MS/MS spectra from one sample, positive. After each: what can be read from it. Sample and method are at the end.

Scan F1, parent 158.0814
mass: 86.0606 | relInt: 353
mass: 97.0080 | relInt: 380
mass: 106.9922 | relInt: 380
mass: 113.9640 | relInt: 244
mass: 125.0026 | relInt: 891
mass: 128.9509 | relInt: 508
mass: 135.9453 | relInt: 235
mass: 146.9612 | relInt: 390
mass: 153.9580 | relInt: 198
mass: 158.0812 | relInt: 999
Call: Composition C7H12NO3+; not identified further. Another ion of the same compound would help confirm this. Some main peaks are unassigned, so the spectrum may be mixed. RT = 184 s

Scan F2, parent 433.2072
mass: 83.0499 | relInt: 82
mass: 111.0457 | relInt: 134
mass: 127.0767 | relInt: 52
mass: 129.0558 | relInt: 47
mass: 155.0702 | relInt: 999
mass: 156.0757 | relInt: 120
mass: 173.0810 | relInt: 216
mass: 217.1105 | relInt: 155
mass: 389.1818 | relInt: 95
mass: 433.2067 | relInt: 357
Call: Likely formula C20H32O10 ([M+H]+, ion C20H33O10+). A better scan would help confirm this. Estimated probability 0.71. RT = 186 s.
Peak assignments: m/z 83.0499 C5H7O+; m/z 127.0767 C7H11O2+; m/z 129.0558 C6H9O3+; m/z 155.0702 C8H11O3+; m/z 173.0810 C8H13O4+; m/z 389.1818 C18H29O9+ (C2H4O lost); m/z 433.2067 C20H33O10+ (precursor)
Ranked candidates for C20H32O10 [M+H]+: 1,4,7,14,17,20-hexaoxacyclohexacosane-8,13,21,26-tetrone, O=C1CCCCC(=O)OCCOCCOC(=O)CCCCC(=O)OCCOCCO1: 0.21; not listed: 0.79

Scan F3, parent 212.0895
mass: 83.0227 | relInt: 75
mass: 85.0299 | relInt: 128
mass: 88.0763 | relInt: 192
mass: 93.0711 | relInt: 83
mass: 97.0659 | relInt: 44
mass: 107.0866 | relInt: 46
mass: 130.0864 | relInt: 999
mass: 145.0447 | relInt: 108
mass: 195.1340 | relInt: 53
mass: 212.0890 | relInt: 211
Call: Ion formula probably C8H15NNaO4+. Estimated probability 0.51. RT = 188 s.
Peak assignments: m/z 88.0763 C4H10NO+; m/z 93.0711 C7H9+; m/z 97.0659 C6H9O+; m/z 107.0866 C8H11+; m/z 130.0864 C6H12NO2+ (C2H3NaO2 lost); m/z 212.0890 C8H15NNaO4+ (precursor)

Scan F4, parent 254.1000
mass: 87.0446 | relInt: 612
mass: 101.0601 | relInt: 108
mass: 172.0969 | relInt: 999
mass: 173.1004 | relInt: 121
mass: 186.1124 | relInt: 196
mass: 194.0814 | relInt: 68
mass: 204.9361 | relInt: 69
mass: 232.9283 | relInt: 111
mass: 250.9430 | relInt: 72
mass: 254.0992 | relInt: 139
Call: [M+Na]+ of C10H17NO5; best candidate, uncertain: 2-[acetyl(2-acetyloxyethyl)amino]ethyl acetate, CC(=O)OCCN(CCOC(C)=O)C(C)=O. Class: Carboxylic acids and derivatives. Estimated probability 0.63. RT = 190 s.
Peak assignments: m/z 87.0446 C4H7O2+; m/z 101.0601 C5H9O2+; m/z 172.0969 C8H14NO3+ (C2H3NaO2 lost); m/z 194.0814 C10H12NO3+ (H5NaO2 lost); m/z 254.0992 C10H17NNaO5+ (precursor)
Ranked candidates for C10H17NO5 [M+Na]+: 2-[acetyl(2-acetyloxyethyl)amino]ethyl acetate, CC(=O)OCCN(CCOC(C)=O)C(C)=O: 0.63; not listed: 0.37

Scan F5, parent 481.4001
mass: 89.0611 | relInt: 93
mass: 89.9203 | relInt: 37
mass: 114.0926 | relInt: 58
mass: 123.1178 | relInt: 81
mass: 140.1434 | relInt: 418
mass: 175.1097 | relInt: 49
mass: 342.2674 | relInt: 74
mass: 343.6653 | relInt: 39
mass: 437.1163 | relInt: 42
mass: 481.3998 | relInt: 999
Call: [M+H]+ of C28H52N2O4; best candidate, uncertain: Bis(2,2,6,6-tetramethyl-4-piperidyl)sebacate, CC1(C)CC(OC(=O)CCCCCCCCC(=O)OC2CC(C)(C)NC(C)(C)C2)CC(C)(C)N1. Class: Fatty Acyls. A better scan would help confirm this. Estimated probability 0.62. RT = 190 s.
Peak assignments: m/z 114.0926 C6H12NO+; m/z 123.1178 C9H15+; m/z 140.1434 C9H18N+; m/z 481.3998 C28H53N2O4+ (precursor)
Ranked candidates for C28H52N2O4 [M+H]+: Bis(2,2,6,6-tetramethyl-4-piperidyl)sebacate, CC1(C)CC(OC(=O)CCCCCCCCC(=O)OC2CC(C)(C)NC(C)(C)C2)CC(C)(C)N1: 0.62; CCCCCCCC(C(=O)OC1CC(C)(C)NC(C)(C)C1)C(=O)OC1CC(C)(C)NC(C)(C)C1: 0.03; not listed: 0.35

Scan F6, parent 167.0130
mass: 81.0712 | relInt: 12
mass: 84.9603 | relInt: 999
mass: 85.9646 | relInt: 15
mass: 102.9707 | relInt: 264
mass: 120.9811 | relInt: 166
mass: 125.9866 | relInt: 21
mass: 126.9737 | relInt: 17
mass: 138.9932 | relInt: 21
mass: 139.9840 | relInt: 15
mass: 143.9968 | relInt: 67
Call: Reads as inorganic or metal-containing ion. Estimated probability 0.80. RT = 199 s

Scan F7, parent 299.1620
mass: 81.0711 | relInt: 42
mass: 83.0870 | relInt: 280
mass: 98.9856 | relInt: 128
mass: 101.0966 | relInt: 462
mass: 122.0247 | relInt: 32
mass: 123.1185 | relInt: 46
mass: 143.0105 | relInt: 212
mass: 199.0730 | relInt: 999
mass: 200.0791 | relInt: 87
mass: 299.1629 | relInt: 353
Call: [M+H]+ of C12H27O6P; probably Bis(2-butoxyethyl) hydrogen phosphate, CCCCOCCOP(=O)(O)OCCOCCCC or a near isomer. Class: Organic phosphoric acids and derivatives. A better scan would help confirm this. Estimated probability 0.77. RT = 200 s.
Peak assignments: m/z 81.0711 C6H9+; m/z 83.0870 C6H11+; m/z 98.9856 H4O4P+; m/z 101.0966 C6H13O+; m/z 143.0105 C2H8O5P+; m/z 199.0730 C6H16O5P+; m/z 299.1629 C12H28O6P+ (precursor)
Ranked candidates for C12H27O6P [M+H]+: Bis(2-butoxyethyl) hydrogen phosphate, CCCCOCCOP(=O)(O)OCCOCCCC: 0.28; not listed: 0.72

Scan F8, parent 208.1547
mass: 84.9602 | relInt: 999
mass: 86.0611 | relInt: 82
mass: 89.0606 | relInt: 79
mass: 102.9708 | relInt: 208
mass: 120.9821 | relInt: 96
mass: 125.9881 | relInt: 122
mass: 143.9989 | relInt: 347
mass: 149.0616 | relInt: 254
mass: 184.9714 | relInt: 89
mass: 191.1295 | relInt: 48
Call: Ion formula probably C9H22NO4+. Another ion of the same compound would help confirm this. Some main peaks are unassigned, so the spectrum may be mixed. RT = 200 s

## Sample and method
Instrument: Q-Exactive
Run type: blank
Method: Q-Exactive LC-MS/MS
Dataset: 3D-Maize I
MassIVE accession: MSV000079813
